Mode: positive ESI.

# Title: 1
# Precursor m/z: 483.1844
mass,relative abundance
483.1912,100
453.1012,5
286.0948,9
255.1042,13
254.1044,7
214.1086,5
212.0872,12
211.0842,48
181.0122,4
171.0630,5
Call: [M+Na]+ of C27H28N2O5; a weak lead is Cc1c(OCC(=O)N2CC3CC(C2)c2cccc(=O)n2C3)ccc2c3c(c(=O)oc12)CCCC3 or something close to it. Another ion of the same compound would help confirm this. It comes off at 268 s.
Fragment ions: 483.1912 precursor | 255.1042 C16H15O3+ | 254.1044 C12H16NO5+ | 214.1086 C10H16NO4+ | 211.0842 C11H12N2NaO+ | 171.0630 C6H12NaO4+

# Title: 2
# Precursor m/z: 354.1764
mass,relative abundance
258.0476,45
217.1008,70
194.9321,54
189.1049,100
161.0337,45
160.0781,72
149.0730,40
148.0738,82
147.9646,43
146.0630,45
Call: [M+H]+ of C20H23N3O3; a weak lead is CCOc1ccc(NC(=O)N2CC3CC(C2)c2cccc(=O)n2C3)cc1 or something close to it. This scan alone may not settle the call. It comes off at 238 s.
Fragment ions: 217.1008 C17H13+ | 189.1049 C11H13N2O+ | 161.0337 C8H5N2O2+ | 149.0730 C8H9N2O+ | 148.0738 C4H10N3O3+
Structure candidates for C20H23N3O3 [M+H]+, most likely first: 16% CCOc1ccc(NC(=O)N2CC3CC(C2)c2cccc(=O)n2C3)cc1 | 12% CCOc1ccccc1NC(=O)N1CC2CC(C1)c1cccc(=O)n1C2 | 72% none of these

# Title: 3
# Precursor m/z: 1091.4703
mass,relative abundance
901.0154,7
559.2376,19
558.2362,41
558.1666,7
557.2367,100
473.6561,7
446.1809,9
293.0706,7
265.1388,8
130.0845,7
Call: Best ion formula, uncertain: C58H68N8NaO12+. Another ion of the same compound would help confirm this. Some main peaks are unassigned, so the spectrum may be mixed. It comes off at 291 s.

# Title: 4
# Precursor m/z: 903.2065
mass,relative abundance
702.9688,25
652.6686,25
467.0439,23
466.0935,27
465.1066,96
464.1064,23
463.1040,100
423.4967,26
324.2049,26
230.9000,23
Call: [2M+Na]+ of C23H21ClN2O5; best candidate, uncertain: Cc1cc(=O)oc2cc(OCC(=O)N3CC4CC(C3)c3cccc(=O)n3C4)c(Cl)cc12. Another ion of the same compound would help confirm this. It comes off at 239 s.

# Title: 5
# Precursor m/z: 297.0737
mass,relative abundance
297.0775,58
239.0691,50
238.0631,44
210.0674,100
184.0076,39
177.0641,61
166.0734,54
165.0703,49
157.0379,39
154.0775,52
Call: Best ion formula, uncertain: C17H13O5+. This scan alone may not settle the call. Some main peaks are unassigned, so the spectrum may be mixed. It comes off at 285 s.

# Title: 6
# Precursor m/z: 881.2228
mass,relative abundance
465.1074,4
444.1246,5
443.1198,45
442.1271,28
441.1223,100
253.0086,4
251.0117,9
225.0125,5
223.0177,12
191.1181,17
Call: [2M+H]+ of C23H21ClN2O5; best candidate, uncertain: Cc1c(CC(=O)N2CC3CC(C2)c2cccc(=O)n2C3)c(=O)oc2cc(O)c(Cl)cc12. Another ion of the same compound would help confirm this. It comes off at 241 s.

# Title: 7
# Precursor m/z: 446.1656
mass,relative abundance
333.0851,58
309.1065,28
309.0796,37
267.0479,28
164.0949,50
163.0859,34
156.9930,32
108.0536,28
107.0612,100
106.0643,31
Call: Best ion formula, uncertain: C23H25N3NaO5+. Another ion of the same compound would help confirm this. It comes off at 284 s.
Fragment ions: 309.1065 C21H13N2O+ | 108.0536 C3H7N3Na+ | 107.0612 C6H7N2+

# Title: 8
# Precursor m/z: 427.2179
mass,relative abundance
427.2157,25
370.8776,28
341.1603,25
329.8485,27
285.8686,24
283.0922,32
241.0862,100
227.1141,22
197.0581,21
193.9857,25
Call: The ion is C24H31N2O5+. This scan alone may not settle the call. It comes off at 250 s.

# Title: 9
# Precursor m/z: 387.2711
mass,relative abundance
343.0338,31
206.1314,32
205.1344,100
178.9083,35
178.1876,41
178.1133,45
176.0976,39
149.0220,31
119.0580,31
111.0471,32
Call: Best ion formula, uncertain: C20H36N4NaO2+. This scan alone may not settle the call. Some main peaks are unassigned, so the spectrum may be mixed. It comes off at 242 s.

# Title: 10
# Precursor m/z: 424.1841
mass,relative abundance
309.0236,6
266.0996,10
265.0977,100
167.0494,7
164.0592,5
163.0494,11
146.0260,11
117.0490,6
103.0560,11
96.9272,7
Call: Best ion formula, uncertain: C23H26N3O5+. Likely class: Carboxylic acids and derivatives. It comes off at 284 s.
Fragment ions: 265.0977 C16H13N2O2+ | 167.0494 C12H7O+ | 163.0494 C8H7N2O2+ | 103.0560 C8H7+
Structure candidates for C23H25N3O5 [M+H]+, most likely first: 30% CC(C)CC(NC(=O)C(Cc1ccccc1)n1c(=O)[nH]c2ccccc2c1=O)C(=O)O | 5% CCC(C)C(NC(=O)C(Cc1ccccc1)n1c(=O)[nH]c2ccccc2c1=O)C(=O)O | 4% CCCCC(NC(=O)C(Cc1ccccc1)n1c(=O)[nH]c2ccccc2c1=O)C(=O)O | 61% none of these

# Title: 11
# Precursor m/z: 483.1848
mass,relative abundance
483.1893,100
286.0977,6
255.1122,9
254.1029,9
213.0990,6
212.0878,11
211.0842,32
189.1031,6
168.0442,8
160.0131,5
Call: Best ion formula, uncertain: C27H28N2NaO5+. Another ion of the same compound would help confirm this. It comes off at 269 s.
Fragment ions: 483.1893 precursor | 213.0990 C11H14N2NaO+ | 211.0842 C11H12N2NaO+ | 189.1031 C11H13N2O+

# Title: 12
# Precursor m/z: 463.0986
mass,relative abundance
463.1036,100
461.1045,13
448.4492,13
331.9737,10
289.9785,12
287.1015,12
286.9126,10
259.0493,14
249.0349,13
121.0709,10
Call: Best ion formula, uncertain: C23H21ClN2NaO5+. Another ion of the same compound would help confirm this. It comes off at 238 s.

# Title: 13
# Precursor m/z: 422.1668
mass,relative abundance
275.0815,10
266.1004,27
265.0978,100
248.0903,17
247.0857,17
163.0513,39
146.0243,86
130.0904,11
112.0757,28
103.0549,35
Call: [M+H]+ of C23H23N3O5, probably O=C(O)C1CCN(C(=O)C(Cc2ccccc2)n2c(O)nc3ccccc3c2=O)CC1. It comes off at 259 s.
Fragment ions: 275.0815 C17H11N2O2+ | 265.0978 C16H13N2O2+ (*C(Cc1ccccc1)n1c(O)nc2ccccc2c1=O) | 248.0903 C13H14NO4+ | 247.0857 C16H11N2O+ | 163.0513 C8H7N2O2+ (*n1c(O)nc2ccccc2c1=O) | 112.0757 C6H10NO+ | 103.0549 C8H7+
Structure candidates for C23H23N3O5 [M+H]+, most likely first: 70% O=C(O)C1CCN(C(=O)C(Cc2ccccc2)n2c(O)nc3ccccc3c2=O)CC1 | 30% none of these

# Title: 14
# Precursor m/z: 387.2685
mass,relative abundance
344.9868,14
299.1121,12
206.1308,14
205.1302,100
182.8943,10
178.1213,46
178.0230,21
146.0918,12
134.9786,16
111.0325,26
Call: Best ion formula, uncertain: C20H36N4NaO2+. It comes off at 239 s.
Fragment ions: 205.1302 C10H18N2NaO+ | 146.0918 C5H12N3O2+

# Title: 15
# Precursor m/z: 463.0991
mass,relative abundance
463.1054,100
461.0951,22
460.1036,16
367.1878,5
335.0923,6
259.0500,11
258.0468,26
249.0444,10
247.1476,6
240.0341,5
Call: [M+Na]+ of C23H21ClN2O5; best candidate, uncertain: Cc1c(CC(=O)N2CC3CC(C2)c2cccc(=O)n2C3)c(=O)oc2cc(O)c(Cl)cc12. Another ion of the same compound would help confirm this. It comes off at 241 s.

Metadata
Mass spectrometer: maXis
Method: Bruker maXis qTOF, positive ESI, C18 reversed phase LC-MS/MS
Run type: standard
Material: natural product library compound MLS001162685
Study: NIH Natural Products Library
